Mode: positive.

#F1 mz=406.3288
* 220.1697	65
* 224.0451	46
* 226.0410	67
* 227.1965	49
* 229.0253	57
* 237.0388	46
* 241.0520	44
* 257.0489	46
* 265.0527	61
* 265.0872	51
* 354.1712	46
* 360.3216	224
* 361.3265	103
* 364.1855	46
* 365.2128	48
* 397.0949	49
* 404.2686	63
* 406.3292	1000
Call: Composition C23H45NNaO3+; not identified further. Another ion of the same compound would help confirm this. It comes off at 7.7 min.

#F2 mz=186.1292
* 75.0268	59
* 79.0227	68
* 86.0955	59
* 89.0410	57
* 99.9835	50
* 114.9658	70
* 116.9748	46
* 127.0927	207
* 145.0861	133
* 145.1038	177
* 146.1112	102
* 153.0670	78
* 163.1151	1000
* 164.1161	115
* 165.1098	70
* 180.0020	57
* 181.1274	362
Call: Low-mass fragments fit 86.0955 C5H12N+. It comes off at 3.9 min.

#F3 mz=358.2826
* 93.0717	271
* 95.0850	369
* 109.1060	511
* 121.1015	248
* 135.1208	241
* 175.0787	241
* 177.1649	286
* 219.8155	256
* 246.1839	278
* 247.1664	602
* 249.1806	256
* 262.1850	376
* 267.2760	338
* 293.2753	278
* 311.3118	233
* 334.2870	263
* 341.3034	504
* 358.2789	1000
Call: Low-mass fragments fit 121.1015 C9H13+, 95.0850 C7H11+. It comes off at 7.8 min.

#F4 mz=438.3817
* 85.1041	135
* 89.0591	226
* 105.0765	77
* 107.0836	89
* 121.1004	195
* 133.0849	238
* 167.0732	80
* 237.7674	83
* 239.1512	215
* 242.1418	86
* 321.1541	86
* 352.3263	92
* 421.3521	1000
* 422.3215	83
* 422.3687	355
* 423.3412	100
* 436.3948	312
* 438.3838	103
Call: Low-mass fragments fit 121.1004 C9H13+, 89.0591 C4H9O2+. It comes off at 7.0 min.

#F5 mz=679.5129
* 89.0598	94
* 102.0639	113
* 203.1191	86
* 242.2846	94
* 280.1577	97
* 350.3080	124
* 351.2523	1000 <C21H35O4+>
* 352.2529	159
* 353.2512	113 <C17H37O7+>
* 356.1872	89
* 359.2493	137
* 508.5208	137
* 559.3248	89
* 619.3573	99
* 634.3272	89
* 657.3247	91
* 661.4458	89
* 675.9049	126
Call: Tentative composition C38H72NaO8+. Another ion of the same compound would help confirm this. It comes off at 6.5 min.

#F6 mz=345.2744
* 95.0112	29
* 111.0798	27
* 139.0192	27
* 141.1250	28
* 161.1033	23
* 176.0826	23
* 215.1145	26
* 224.1471	25
* 226.2164	1000 <C14H28NO+>
* 227.2166	40
* 235.1185	26
* 238.0575	53
* 263.0893	30
* 266.9783	27
* 301.0257	35
* 325.7000	29
* 343.2025	85
* 345.2775	270 <C18H37N2O4+ precursor>
Call: [M+H]+ of C18H36N2O4; a weak lead is CCCCCCCCCCCC(=O)NCCN(CCO)CC(=O)O or something close to it. A better scan would help confirm this. It comes off at 4.6 min.
Candidates for C18H36N2O4 [M+H]+, with the chance of each: CCCCCCCCCCCC(=O)NCCN(CCO)CC(=O)O (0.53); other (0.47)

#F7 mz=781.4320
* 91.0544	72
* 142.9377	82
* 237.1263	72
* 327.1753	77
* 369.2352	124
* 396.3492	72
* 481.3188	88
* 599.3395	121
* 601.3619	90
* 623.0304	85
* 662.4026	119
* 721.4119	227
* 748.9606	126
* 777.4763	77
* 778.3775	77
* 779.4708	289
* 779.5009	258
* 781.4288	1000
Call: Mass differences fit C2H4O2 to 721.4119. Low-mass fragments fit 91.0544 C7H7+. It comes off at 7.0 min.

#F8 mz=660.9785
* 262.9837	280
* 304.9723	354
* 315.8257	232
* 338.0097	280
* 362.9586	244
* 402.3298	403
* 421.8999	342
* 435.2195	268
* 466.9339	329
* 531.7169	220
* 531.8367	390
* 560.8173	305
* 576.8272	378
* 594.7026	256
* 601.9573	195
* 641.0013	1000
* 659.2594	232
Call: Reads as inorganic or metal-containing ion. It comes off at 0.6 min.

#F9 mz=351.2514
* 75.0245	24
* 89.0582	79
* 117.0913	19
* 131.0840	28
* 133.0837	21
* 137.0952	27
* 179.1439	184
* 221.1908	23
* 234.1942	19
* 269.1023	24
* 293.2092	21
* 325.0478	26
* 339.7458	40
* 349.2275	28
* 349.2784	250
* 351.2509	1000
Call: Tentative composition C21H35O4+. A better scan would help confirm this. It comes off at 6.5 min.

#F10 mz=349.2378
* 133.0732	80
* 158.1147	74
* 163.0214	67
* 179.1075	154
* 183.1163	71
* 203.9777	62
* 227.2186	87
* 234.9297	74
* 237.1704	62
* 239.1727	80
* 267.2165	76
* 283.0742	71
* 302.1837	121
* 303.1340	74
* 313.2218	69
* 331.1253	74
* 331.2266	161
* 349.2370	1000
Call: Composition C21H33O4+; not identified further. It comes off at 3.2 min.

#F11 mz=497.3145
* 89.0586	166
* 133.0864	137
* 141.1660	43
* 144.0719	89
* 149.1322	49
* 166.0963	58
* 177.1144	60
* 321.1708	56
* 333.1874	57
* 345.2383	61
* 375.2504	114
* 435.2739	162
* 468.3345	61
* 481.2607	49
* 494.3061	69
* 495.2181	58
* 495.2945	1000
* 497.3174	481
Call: Low-mass fragments fit 133.0864 C6H13O3+, 89.0586 C4H9O2+. It comes off at 6.7 min.

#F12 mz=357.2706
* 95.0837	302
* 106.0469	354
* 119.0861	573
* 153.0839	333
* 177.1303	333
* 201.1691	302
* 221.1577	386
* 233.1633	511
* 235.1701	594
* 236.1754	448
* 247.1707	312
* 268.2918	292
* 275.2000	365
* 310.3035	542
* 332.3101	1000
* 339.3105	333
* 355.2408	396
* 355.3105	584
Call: Low-mass fragments fit 119.0861 C9H11+. It comes off at 7.9 min.

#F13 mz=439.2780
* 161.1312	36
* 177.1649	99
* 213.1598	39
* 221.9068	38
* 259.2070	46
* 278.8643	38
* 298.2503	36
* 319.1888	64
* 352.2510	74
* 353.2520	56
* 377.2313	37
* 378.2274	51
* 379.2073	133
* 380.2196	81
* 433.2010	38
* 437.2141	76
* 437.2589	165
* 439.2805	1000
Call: No annotation. It comes off at 5.6 min.

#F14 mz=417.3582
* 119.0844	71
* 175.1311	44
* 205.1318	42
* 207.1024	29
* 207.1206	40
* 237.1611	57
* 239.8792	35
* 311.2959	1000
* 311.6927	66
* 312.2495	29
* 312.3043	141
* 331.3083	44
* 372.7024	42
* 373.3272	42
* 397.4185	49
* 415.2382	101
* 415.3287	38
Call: Tentative composition C24H49O5+. A better scan would help confirm this. It comes off at 8.2 min.

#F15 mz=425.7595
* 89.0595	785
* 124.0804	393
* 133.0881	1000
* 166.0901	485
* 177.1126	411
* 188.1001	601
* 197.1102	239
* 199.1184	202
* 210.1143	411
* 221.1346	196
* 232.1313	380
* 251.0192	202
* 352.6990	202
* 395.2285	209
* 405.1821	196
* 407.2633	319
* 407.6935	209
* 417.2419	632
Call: Low-mass fragments fit 89.0595 C4H9O2+. It comes off at 3.3 min.

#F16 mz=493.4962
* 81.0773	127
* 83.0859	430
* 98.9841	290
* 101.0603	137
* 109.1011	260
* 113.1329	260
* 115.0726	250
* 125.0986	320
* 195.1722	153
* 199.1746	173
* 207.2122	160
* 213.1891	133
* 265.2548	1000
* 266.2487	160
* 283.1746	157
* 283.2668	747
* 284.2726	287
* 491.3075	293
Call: Low-mass fragments fit 113.1329 C8H17+, 109.1011 C8H13+, 101.0603 C5H9O2+, 83.0859 C6H11+. It comes off at 8.7 min.

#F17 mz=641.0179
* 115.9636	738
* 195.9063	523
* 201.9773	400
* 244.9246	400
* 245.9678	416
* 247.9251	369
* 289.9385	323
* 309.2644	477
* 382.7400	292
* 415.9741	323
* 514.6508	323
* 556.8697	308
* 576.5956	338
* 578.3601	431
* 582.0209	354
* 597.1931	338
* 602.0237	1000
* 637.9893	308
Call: Reads as inorganic or metal-containing ion. It comes off at 1.4 min.

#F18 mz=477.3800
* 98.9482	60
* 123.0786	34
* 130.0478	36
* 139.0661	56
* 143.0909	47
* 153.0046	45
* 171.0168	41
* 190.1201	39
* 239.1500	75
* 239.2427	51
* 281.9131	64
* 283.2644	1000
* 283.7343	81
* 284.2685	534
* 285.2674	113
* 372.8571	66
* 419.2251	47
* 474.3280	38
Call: Tentative composition C26H53O7+. Another ion of the same compound would help confirm this. It comes off at 7.6 min.

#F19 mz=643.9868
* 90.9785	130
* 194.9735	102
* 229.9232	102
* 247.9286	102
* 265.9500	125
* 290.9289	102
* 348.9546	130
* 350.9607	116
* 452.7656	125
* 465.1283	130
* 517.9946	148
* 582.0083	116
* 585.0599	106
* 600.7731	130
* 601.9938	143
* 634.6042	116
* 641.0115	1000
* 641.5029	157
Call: Reads as inorganic or metal-containing ion. It comes off at 1.8 min.

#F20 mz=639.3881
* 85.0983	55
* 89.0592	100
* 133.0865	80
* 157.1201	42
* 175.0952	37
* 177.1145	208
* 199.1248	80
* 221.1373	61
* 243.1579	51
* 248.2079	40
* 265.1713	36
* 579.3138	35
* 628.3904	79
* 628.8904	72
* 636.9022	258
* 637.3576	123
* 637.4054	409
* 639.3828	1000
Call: Low-mass fragments fit 133.0865 C6H13O3+, 89.0592 C4H9O2+. It comes off at 6.2 min.

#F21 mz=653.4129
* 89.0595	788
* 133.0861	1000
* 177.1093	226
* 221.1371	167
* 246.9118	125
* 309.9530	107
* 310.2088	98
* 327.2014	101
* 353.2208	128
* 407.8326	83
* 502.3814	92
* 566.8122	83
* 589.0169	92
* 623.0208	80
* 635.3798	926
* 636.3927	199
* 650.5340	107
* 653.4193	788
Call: Low-mass fragments fit 133.0861 C6H13O3+, 89.0595 C4H9O2+. It comes off at 3.0 min.

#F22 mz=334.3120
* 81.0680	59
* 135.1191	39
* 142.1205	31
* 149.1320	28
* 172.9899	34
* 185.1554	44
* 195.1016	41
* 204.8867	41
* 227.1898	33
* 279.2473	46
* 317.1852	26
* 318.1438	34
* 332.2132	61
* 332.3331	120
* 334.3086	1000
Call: Tentative composition C22H40NO+. A better scan would help confirm this. It comes off at 7.7 min.

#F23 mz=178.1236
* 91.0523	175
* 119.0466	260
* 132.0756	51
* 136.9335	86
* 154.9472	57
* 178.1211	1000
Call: Composition C11H16NO+; not identified further. A better scan would help confirm this. It comes off at 5.6 min.

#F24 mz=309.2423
* 81.0686	1000
* 91.0540	184 <C7H7+>
* 93.0698	512 <C7H9+>
* 95.0845	799 <C7H11+>
* 96.0881	230
* 97.0635	216
* 107.0846	652 <C8H11+>
* 108.0872	158
* 109.1002	753 <C8H13+>
* 121.1024	535
* 122.1101	204
* 123.1152	233
* 135.1192	224
* 149.1323	331 <C11H17+>
* 165.0907	241 <C10H13O2+>
* 249.2252	236
* 267.2299	175 <C17H31O2+>
* 309.2415	241 <C19H33O3+ precursor>
Call: Composition C19H33O3+; not identified further. It comes off at 5.8 min.

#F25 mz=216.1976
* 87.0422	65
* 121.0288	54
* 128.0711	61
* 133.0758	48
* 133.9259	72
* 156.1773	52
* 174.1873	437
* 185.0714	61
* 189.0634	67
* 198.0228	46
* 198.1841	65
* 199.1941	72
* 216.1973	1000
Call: Mass differences fit C2H2O to 174.1873, C2H4O2 to 156.1773. It comes off at 4.5 min.

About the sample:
Source: Homo sapiens
MS platform: maXis impact HD
Method: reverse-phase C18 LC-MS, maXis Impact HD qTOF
Extract: 90% ethanol-water
Material: stool (fecal swab)
Title: American Gut Phase 1 - Metabolomics
Tags: human, stool, fecal, metabolome
